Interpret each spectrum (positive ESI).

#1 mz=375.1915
[113.0598,13](C6H9O2+) [229.0970,14](C13H13N2O2+) [241.0968,56](C14H13N2O2+) [242.1004,11] [255.1130,35](C15H15N2O2+) [257.1285,54](C15H17N2O2+) [283.1075,100] [284.1108,17] [285.1233,42](C16H17N2O3+) [301.1544,17](C17H21N2O3+) [315.1700,39](C18H23N2O3+) [329.1490,22](C18H21N2O4+) [331.1650,12](C18H23N2O4+) [375.1938,21](precursor)
Interpretation: Best ion formula, uncertain: C20H27N2O5+. Estimated probability 0.53. RT 4.1 min.

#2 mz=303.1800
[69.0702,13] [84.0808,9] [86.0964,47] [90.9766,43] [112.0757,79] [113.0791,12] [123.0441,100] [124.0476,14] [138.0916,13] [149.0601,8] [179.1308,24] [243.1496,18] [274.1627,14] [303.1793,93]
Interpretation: Small ions: 138.0916 C8H12NO+, 112.0757 C6H10NO+, 86.0964 C5H12N+, 84.0808 C5H10N+, 69.0702 C5H9+. Formula: undetermined. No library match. RT 4.1 min.

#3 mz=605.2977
[148.0758,21](C9H10NO+) [164.9205,9] [166.0863,100](C9H12NO2+) [167.0896,7] [229.1333,18](C14H17N2O+) [271.1440,8](C16H19N2O2+) [273.1235,6](C15H17N2O3+) [273.1600,4](C16H21N2O2+) [289.1544,97](C16H21N2O3+) [290.1580,16] [291.1705,18](C16H23N2O3+) [292.1732,4] [299.1391,4] [468.2137,5](C25H30N3O6+)
Interpretation: Ion C33H41N4O7+, likely [M+H]+ of C33H40N4O7; structure open. Class: Tetrapyrroles and derivatives. Estimated probability 0.73. RT 4.1 min.

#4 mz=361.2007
[90.9766,68] [95.0855,38](C7H11+) [133.1014,41](C10H13+) [158.9641,31] [205.0861,34](C12H13O3+) [222.1120,30] [223.0964,32](C12H15O4+) [247.0966,27](C14H15O4+) [287.1273,38](C17H19O4+) [322.1409,24] [325.1795,35](C21H25O3+) [342.2058,24] [343.1901,100](C21H27O4+) [344.1931,24]
Interpretation: Ion C21H29O5+, likely [M+H]+ of C21H28O5; structure open. Estimated probability 0.71. RT 4.1 min.

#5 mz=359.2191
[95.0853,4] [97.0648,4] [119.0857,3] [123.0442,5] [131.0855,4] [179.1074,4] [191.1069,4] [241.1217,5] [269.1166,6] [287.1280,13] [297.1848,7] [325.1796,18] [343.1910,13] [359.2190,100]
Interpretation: Best ion formula, uncertain: C20H32NaO4+. RT 4.3 min.

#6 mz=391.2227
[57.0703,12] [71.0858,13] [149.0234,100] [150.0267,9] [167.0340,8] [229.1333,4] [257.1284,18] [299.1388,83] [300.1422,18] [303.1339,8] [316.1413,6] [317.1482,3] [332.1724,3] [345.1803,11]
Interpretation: Precursor loses C2H6O to 345.1803. Small ions: 71.0858 C5H11+, 57.0703 C4H9+. Formula candidates: C21H31N2O5+ (score 0.23, explains 72%). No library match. RT 4.1 min.

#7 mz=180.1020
[107.0853,5](C8H11+) [111.9684,30] [112.9667,5] [121.1013,9](C9H13+) [123.0805,31](C8H11O+) [129.9791,5] [135.1170,5] [137.0474,16](C7H7NO2+•) [139.9634,8] [152.0706,81](C8H10NO2+) [153.0741,7] [157.9737,4] [165.0784,19](C9H11NO2+•) [180.1019,100](precursor)
Interpretation: [M+H]+ of C10H13NO2; a weak lead is ethyl 4-(methylamino)benzoate, CCOC(=O)c1ccc(NC)cc1 or something close to it. Estimated probability 0.51. RT 4.1 min.
Possible structures for C10H13NO2 [M+H]+ (probability): ethyl 4-(methylamino)benzoate, CCOC(=O)c1ccc(NC)cc1: 0.35; none of these: 0.65

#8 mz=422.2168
[69.0338,12](C4H5O+) [95.0855,8](C7H11+) [119.0493,100](C8H7O+) [120.0526,53] [137.0600,12](C8H9O2+) [147.0653,11](C6H11O4+) [266.1109,17] [323.1642,12](C21H23O3+) [341.1748,16](C21H25O4+) [343.1898,10](C21H27O4+) [351.1588,16](C22H23O4+) [369.1697,23](C22H25O5+) [387.1798,49](C22H27O6+) [388.1837,12]
Interpretation: Best ion formula, uncertain: C22H32NO7+. Estimated probability 0.80. RT 4.4 min.

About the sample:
Organism or sample type: Homo sapiens
Mass spectrometer: Q Exactive
Clinical group: schizophrenia
Material: stool
Method: positive mode, Q Exactive
Dataset: Schizophrenia and aging study
Tags: Metabolomics, Stool, LC/MS
Accession: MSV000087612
